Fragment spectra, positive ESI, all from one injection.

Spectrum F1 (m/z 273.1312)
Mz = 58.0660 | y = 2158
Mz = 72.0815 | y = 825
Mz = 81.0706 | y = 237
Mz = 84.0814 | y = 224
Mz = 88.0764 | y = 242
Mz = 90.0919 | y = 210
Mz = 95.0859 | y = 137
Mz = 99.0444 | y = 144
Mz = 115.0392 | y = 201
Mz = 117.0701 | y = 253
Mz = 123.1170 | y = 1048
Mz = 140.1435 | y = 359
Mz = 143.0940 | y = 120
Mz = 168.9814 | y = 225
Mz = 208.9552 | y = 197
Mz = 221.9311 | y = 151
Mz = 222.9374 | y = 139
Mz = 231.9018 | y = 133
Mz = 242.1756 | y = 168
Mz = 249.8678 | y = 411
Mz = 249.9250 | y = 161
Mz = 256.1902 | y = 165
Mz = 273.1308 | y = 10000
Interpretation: Low-mass fragments fit 123.1170 C9H15+, 117.0701 C9H9+, 90.0919 C4H12NO+, 88.0764 C4H10NO+, 84.0814 C5H10N+, 81.0706 C6H9+, 72.0815 C4H10N+, 58.0660 C3H8N+. It comes off at 168 s.

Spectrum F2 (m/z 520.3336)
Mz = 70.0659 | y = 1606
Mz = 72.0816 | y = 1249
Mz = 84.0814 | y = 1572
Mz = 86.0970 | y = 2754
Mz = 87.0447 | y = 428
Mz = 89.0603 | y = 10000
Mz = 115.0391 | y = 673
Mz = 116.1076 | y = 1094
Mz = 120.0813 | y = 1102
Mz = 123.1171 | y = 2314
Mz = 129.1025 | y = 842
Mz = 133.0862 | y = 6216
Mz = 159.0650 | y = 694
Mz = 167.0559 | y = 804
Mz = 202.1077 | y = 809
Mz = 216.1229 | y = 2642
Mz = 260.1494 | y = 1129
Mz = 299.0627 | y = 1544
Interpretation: Tentative composition C22H50NO12+. It comes off at 170 s.

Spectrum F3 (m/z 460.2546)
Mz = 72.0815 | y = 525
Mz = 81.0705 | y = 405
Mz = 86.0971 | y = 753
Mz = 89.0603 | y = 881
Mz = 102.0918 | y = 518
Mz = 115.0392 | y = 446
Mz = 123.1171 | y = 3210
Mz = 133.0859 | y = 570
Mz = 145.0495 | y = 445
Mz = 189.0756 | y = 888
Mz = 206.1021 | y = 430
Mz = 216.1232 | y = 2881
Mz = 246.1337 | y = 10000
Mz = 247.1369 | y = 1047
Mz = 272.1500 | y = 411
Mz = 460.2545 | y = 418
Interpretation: Likely formula C22H37NO9 ([M+H]+, ion C22H38NO9+). It comes off at 171 s.
Structure candidates for C22H37NO9 [M+H]+, most likely first: COC(=O)CCC(=O)OC1CC(C)(C)N(CCOC(=O)CCC(=O)OCCO)C(C)(C)C1 (in silico), p=20%; not listed, p=80%

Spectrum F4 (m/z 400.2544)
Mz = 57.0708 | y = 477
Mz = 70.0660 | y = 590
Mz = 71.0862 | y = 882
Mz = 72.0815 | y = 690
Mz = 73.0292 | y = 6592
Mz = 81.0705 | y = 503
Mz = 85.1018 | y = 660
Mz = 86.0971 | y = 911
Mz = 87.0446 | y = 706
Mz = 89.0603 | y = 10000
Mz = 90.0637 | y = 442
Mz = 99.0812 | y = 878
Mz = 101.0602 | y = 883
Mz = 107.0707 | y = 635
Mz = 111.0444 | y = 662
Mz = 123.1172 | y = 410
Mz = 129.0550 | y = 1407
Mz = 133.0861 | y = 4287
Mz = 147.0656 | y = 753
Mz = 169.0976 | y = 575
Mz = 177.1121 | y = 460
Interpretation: Low-mass fragments fit 133.0861 C6H13O3+, 129.0550 C6H9O3+, 101.0602 C5H9O2+, 99.0812 C6H11O+, 89.0603 C4H9O2+, 86.0971 C5H12N+, 73.0292 C3H5O2+, 71.0862 C5H11+. Often a marker: 133.0861 (polyethylene glycol unit), 89.0603 (polyethylene glycol unit); isomers are possible. Tentative formulas, best first: C17H38NO9+ (90% of fragment height). It comes off at 171 s.

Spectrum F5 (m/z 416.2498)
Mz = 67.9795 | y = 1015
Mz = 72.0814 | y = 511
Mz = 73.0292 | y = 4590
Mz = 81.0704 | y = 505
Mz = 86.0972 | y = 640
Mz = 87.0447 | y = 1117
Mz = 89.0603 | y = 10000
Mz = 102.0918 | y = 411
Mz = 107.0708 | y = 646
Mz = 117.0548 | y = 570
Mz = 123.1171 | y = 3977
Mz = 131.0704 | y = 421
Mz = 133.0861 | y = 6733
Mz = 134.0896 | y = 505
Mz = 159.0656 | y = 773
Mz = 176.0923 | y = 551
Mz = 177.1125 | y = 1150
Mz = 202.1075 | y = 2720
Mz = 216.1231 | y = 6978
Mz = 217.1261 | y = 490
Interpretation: Low-mass fragments fit 133.0861 C6H13O3+, 123.1171 C9H15+, 117.0548 C5H9O3+, 107.0708 C4H11O3+, 89.0603 C4H9O2+, 87.0447 C4H7O2+, 86.0972 C5H12N+, 73.0292 C3H5O2+. Often a marker: 133.0861 (polyethylene glycol unit), 89.0603 (polyethylene glycol unit); isomers are possible. Tentative formulas, best first: C17H38NO10+ (90% of fragment height). It comes off at 173 s.

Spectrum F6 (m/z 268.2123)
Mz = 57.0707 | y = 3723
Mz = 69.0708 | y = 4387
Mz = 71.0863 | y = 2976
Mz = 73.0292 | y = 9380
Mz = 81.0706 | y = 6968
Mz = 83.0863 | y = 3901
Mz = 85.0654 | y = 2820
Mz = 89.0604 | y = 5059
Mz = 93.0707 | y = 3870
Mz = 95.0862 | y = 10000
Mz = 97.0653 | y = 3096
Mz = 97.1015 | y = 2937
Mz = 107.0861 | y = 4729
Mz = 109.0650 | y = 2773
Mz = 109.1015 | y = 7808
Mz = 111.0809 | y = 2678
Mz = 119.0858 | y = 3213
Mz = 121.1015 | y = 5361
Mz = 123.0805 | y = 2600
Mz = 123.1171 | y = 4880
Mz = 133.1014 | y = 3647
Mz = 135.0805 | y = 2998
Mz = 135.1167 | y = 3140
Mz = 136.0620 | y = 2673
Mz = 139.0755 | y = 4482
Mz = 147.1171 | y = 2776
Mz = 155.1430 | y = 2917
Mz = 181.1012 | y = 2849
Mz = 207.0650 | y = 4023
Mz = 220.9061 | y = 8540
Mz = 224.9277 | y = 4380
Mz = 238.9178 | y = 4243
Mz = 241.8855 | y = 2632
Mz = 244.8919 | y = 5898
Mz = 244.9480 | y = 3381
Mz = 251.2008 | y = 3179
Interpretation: Low-mass fragments fit 57.0707 C4H9+. It comes off at 174 s.

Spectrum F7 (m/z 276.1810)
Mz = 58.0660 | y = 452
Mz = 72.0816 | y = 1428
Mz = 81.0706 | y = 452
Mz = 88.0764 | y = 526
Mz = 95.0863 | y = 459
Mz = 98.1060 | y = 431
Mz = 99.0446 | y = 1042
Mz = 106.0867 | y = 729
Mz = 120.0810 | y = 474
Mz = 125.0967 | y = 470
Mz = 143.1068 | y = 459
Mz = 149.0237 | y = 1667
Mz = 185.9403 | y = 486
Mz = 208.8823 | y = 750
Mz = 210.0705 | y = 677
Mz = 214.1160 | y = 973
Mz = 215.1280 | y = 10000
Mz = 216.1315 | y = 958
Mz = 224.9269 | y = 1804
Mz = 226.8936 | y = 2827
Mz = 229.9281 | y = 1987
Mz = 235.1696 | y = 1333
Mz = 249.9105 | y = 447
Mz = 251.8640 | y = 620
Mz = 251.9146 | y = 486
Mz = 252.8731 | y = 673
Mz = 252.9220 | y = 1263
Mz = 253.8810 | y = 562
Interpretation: Low-mass fragments fit 106.0867 C4H12NO2+, 99.0446 C5H7O2+, 88.0764 C4H10NO+, 72.0816 C4H10N+. Tentative formulas, best first: C13H26NO5+ (37% of fragment height). It comes off at 174 s.

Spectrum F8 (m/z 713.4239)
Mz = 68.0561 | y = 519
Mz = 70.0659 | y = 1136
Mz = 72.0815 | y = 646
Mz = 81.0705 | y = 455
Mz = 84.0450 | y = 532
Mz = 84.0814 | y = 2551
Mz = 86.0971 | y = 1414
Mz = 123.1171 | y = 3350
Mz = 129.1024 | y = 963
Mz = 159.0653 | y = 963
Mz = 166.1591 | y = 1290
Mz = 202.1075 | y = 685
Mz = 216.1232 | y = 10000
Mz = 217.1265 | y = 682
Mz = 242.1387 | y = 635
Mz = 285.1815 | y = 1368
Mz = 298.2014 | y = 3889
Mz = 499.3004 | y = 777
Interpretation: Tentative composition C36H61N2O12+. It comes off at 174 s.

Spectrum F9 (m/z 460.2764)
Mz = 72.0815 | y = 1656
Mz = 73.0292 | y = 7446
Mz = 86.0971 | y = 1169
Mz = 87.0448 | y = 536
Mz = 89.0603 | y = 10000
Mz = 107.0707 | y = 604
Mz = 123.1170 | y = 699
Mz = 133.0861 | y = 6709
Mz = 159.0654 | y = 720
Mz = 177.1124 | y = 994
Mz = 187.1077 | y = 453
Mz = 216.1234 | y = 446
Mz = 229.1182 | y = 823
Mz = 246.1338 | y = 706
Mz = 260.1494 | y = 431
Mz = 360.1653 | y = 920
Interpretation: Low-mass fragments fit 133.0861 C6H13O3+, 123.1170 C9H15+, 107.0707 C4H11O3+, 89.0603 C4H9O2+, 87.0448 C4H7O2+, 86.0971 C5H12N+, 73.0292 C3H5O2+, 72.0815 C4H10N+. Often a marker: 133.0861 (polyethylene glycol unit), 89.0603 (polyethylene glycol unit); isomers are possible. It comes off at 174 s.

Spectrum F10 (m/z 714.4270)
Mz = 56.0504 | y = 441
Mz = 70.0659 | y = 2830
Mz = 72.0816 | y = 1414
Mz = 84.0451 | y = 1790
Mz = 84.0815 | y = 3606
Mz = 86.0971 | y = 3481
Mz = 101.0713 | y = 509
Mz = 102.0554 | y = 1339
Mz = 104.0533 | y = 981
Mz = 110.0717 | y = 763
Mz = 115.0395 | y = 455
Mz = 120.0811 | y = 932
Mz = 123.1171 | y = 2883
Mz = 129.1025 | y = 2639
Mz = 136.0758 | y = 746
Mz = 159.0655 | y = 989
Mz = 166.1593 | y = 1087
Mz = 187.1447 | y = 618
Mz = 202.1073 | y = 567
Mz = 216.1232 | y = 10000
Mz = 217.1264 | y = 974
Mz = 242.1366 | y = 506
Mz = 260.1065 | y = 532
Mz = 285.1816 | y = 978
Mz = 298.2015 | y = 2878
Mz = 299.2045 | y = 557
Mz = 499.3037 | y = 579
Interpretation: Low-mass fragments fit 129.1025 C6H13N2O+, 123.1171 C9H15+, 102.0554 C4H8NO2+, 86.0971 C5H12N+, 84.0815 C5H10N+, 84.0451 C4H6NO+, 72.0816 C4H10N+, 70.0659 C4H8N+. Often a marker: 86.0971 (leucine or isoleucine immonium), 84.0815 (lysine or pipecolate immonium), 84.0451 (glutamate or glutamine fragment); isomers are possible. It comes off at 175 s.

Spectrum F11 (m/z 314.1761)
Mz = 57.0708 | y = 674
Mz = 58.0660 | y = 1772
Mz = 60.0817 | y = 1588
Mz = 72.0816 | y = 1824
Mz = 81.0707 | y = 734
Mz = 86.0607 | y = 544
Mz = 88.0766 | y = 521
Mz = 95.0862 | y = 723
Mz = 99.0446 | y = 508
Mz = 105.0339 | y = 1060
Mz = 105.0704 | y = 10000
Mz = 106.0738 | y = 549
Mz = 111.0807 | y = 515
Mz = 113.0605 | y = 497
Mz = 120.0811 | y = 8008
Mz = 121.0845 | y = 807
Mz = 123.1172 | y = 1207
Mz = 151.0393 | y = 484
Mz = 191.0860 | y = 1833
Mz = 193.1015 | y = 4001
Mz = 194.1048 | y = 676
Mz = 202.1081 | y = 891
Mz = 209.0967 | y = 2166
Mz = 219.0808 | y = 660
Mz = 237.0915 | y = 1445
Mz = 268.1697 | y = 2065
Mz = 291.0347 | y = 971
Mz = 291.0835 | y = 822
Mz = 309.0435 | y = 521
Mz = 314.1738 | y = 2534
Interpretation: Low-mass fragments fit 123.1172 C9H15+, 120.0811 C8H10N+, 105.0704 C8H9+, 95.0862 C7H11+, 88.0766 C4H10NO+, 86.0607 C4H8NO+, 81.0707 C6H9+, 72.0816 C4H10N+. Often a marker: 120.0811 (phenylalanine immonium); isomers are possible. Tentative formulas, best first: C19H24NO3+ (65% of fragment height). Top candidate: [M+H]+ of C19H23NO3. It comes off at 175 s.

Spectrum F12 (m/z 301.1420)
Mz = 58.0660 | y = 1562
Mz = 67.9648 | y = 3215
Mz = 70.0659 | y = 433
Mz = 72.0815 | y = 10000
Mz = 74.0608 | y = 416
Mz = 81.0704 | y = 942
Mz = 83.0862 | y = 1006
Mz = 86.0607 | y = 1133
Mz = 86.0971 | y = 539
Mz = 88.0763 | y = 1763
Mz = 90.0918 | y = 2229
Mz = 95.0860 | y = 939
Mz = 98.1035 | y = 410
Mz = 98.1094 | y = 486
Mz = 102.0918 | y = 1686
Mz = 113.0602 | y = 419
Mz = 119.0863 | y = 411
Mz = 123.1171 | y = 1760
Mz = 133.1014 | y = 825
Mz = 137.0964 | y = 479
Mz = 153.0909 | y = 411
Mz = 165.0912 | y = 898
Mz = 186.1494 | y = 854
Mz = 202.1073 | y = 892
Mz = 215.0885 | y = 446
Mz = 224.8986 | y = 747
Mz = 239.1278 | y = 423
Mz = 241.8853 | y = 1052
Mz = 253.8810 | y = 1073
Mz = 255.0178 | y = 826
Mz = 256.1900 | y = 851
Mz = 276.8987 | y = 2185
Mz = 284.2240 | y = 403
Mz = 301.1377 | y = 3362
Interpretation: Low-mass fragments fit 123.1171 C9H15+, 102.0918 C5H12NO+, 90.0918 C4H12NO+, 88.0763 C4H10NO+, 86.0607 C4H8NO+, 83.0862 C6H11+, 72.0815 C4H10N+, 58.0660 C3H8N+. It comes off at 176 s.

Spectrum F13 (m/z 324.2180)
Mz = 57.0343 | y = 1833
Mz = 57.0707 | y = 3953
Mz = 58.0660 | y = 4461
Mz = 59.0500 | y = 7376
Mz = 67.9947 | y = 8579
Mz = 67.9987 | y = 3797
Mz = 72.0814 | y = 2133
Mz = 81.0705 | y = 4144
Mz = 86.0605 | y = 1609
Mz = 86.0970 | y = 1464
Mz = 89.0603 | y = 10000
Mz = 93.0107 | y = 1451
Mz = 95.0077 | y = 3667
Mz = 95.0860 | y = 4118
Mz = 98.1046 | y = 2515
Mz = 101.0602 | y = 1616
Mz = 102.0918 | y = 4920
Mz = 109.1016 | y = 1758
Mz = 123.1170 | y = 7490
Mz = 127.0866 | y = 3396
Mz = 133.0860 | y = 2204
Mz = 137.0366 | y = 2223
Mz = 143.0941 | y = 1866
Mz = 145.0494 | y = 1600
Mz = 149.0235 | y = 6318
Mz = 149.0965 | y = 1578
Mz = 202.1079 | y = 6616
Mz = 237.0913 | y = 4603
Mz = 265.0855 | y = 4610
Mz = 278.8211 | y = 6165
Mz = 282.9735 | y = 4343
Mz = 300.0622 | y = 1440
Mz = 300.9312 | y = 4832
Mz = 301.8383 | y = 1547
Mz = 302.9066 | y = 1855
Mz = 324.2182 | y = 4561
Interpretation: Low-mass fragments fit 123.1170 C9H15+, 102.0918 C5H12NO+, 95.0860 C7H11+, 89.0603 C4H9O2+, 81.0705 C6H9+, 72.0814 C4H10N+, 57.0707 C4H9+, 57.0343 C3H5O+. Often a marker: 89.0603 (polyethylene glycol unit); isomers are possible. It comes off at 176 s.

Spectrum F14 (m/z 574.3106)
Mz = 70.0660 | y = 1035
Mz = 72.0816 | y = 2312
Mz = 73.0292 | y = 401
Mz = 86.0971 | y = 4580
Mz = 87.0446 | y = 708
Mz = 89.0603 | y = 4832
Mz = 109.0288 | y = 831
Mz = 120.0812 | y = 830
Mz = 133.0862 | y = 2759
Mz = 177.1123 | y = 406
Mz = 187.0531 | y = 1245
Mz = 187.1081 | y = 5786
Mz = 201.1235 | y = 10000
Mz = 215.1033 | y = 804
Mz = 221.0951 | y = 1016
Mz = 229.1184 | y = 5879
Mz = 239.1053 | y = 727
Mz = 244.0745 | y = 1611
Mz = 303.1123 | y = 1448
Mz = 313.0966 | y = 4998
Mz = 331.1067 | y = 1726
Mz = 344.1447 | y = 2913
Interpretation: Tentative composition C25H44N5O10+. The call may need more than this one scan. It comes off at 177 s.

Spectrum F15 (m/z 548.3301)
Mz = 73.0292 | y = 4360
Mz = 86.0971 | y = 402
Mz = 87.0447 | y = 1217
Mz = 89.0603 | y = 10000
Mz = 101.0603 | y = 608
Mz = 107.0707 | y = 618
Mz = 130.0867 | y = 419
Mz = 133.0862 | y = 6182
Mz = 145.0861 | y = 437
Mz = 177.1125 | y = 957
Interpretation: Likely formula C23H46O13 ([M+NH4]+, ion C23H50NO13+). It comes off at 178 s.
Structure candidates for C23H46O13 [M+NH4]+, most likely first: O=C(O)CCOCCOCCOCCOCCOCCOCCOCCOCCOCCOCCO, p=24%; COC(=O)COCCOCCOCCOCCOCCOCCOCCOCCOCCOCCO, p=19%; not listed, p=57%

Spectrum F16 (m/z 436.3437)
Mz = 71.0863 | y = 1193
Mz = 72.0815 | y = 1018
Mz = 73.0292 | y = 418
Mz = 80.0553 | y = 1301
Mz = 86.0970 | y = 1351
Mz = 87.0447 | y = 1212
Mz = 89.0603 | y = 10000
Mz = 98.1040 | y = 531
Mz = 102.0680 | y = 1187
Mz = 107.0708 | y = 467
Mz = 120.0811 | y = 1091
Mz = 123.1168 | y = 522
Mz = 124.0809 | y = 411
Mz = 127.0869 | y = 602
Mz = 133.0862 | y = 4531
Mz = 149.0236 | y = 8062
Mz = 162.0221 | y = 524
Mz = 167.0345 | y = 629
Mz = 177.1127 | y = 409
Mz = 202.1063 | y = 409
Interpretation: Likely formula C26H42O4 ([M+NH4]+, ion C26H46NO4+). A better scan would help confirm this. It comes off at 178 s.

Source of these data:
Organism: Mus musculus
MS platform: Q Exactive Plus
Study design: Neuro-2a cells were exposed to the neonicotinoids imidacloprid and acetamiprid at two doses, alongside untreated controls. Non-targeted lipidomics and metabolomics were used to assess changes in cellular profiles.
Strain: Neuro-2a
Material: cells
Treatment: imidacloprid
Project: Integrated non-targeted lipidomics and metabolomics analyses for fluctuations of neonicotinoids imidacloprid and acetamiprid on Neuro-2a cells
